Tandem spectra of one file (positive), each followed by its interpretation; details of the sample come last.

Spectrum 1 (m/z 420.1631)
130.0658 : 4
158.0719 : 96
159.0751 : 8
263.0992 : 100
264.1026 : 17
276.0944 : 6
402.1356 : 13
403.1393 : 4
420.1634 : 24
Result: By mass alone: 158.0719 C9H8N3+. Tentative formulas, best first: C20H27ClN5OS+ (77% of fragment height). tR 9.1 min.

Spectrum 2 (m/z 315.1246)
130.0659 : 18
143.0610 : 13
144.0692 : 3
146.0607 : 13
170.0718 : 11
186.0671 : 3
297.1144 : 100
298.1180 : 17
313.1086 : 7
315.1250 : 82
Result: Likely formula C19H14N4O ([M+H]+, ion C19H15N4O+). tR 9.2 min.
Possible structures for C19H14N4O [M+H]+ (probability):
O=C(NNc1ccc2ccccc2n1)c1ccc2ccccc2n1 (in silico) 16%
something else 84%
Peaks:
315.1250 = C19H15N4O+ precursor
297.1144 = C19H13N4+ (loss of H2O)
170.0718 = C10H8N3+
146.0607 = C9H8NO+
143.0610 = C9H7N2+
130.0659 = C9H8N+

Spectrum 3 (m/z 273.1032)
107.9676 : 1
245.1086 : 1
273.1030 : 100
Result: Likely formula C18H12N2O ([M+H]+, ion C18H13N2O+). A better scan would help confirm this. tR 9.3 min.
Possible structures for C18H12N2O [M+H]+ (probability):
C#Cc1ccccc1NC(=O)c1ccc2ccccc2n1 (in silico) 12%
something else 88%
Peaks:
273.1030 = C18H13N2O+ precursor
245.1086 = C17H13N2+ (loss of CO)

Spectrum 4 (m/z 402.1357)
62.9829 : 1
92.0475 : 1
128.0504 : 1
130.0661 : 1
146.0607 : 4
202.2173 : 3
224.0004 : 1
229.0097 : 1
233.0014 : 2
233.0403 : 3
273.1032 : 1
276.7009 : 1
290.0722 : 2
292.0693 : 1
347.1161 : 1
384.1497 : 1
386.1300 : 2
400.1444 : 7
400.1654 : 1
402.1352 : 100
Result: By mass alone: 130.0661 C9H8N+, 128.0504 C9H6N+. tR 9.5 min.

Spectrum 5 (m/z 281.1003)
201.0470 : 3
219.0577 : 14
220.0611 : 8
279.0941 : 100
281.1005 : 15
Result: Ion formula C12H18NaO6+; adduct and structure open. Another ion of the same compound would help confirm this. tR 9.5 min.

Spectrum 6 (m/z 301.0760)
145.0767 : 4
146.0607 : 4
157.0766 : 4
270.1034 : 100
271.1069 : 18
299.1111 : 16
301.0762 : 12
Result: Best ion formula, uncertain: C18H15NaOP+. Another ion of the same compound would help confirm this. tR 9.5 min.

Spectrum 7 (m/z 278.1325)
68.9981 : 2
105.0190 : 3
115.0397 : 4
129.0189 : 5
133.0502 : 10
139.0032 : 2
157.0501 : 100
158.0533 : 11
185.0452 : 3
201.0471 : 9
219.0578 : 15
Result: [M+H]+ of C12H20O7, probably Triethyl citrate, CCOC(=O)CC(O)(CC(=O)OCC)C(=O)OCC. Likely class: Carboxylic acids and derivatives. What was isolated is the M+1 isotope of that ion. tR 9.5 min.

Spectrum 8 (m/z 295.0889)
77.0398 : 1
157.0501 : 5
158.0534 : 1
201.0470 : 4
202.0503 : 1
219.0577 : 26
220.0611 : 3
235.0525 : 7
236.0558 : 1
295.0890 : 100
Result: [M+H]+ of C18H15O2P, probably O=P(Oc1ccccc1)(c1ccccc1)c1ccccc1. Likely class: Benzene and substituted derivatives. tR 9.5 min.
Possible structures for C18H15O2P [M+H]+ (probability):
O=P(Oc1ccccc1)(c1ccccc1)c1ccccc1 74%
something else 26%
Peaks:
295.0890 = C18H16O2P+ precursor
219.0577 = C12H12O2P+ (loss of C6H4)

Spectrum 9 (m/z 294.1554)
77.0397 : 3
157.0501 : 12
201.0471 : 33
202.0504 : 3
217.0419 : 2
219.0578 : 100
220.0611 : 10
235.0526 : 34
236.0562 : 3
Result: Ion formula C12H24NO7+; adduct and structure open. Some main peaks are unassigned, so the spectrum may be mixed. tR 9.6 min.

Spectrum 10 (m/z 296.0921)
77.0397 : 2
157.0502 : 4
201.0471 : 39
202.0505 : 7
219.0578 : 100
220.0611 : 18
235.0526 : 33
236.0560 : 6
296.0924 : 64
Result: [M+H]+ of C18H15O2P; best candidate, uncertain: O=P(Oc1ccccc1)(c1ccccc1)c1ccccc1. What was isolated is the M+1 isotope of that ion. tR 9.6 min.

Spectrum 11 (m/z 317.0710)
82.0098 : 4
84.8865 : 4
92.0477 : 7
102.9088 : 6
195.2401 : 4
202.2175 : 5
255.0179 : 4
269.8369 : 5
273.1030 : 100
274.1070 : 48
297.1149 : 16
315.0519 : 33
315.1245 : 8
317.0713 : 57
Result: Ion formula C18H15NaO2P+; adduct and structure open. Another ion of the same compound would help confirm this. Some main peaks are unassigned, so the spectrum may be mixed. tR 9.6 min.

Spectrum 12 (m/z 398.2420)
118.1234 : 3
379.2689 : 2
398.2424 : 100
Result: [M+Na]+ of C21H33N3O3; best candidate, uncertain: CC(C)(C)C(=O)Nc1cc(NC(=O)C(C)(C)C)cc(NC(=O)C(C)(C)C)c1. Another ion of the same compound would help confirm this. tR 9.6 min.
Peaks:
398.2424 = C21H33N3NaO3+ precursor
118.1234 = C6H16NO+

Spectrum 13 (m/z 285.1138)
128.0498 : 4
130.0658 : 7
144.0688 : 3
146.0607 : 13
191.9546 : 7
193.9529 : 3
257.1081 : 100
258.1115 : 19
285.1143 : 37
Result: Best ion formula, uncertain: C18H13N4+. tR 9.7 min.

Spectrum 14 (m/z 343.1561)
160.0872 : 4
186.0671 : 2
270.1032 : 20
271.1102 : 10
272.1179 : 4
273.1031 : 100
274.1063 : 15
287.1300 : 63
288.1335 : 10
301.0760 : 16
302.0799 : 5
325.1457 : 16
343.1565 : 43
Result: Mass differences fit H2O to 325.1457. Tentative formulas, best first: C21H19N4O+ (54% of fragment height). tR 9.7 min.

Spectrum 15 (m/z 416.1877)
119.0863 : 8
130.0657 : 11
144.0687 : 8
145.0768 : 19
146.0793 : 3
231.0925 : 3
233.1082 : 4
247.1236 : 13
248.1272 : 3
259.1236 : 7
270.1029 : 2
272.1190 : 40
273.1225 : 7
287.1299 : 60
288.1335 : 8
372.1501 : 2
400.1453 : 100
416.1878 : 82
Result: By mass alone: 145.0768 C9H9N2+, 130.0657 C9H8N+, 119.0863 C9H11+. tR 9.8 min.

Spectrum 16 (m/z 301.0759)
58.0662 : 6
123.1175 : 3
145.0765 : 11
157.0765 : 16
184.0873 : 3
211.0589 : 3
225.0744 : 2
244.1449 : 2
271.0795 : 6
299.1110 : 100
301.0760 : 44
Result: Best ion formula, uncertain: C18H15NaOP+. Another ion of the same compound would help confirm this. tR 9.9 min.

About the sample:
Organism or sample type: Homo sapiens
MS platform: Q Exactive
Sample metadata: material: cultured cells
Title: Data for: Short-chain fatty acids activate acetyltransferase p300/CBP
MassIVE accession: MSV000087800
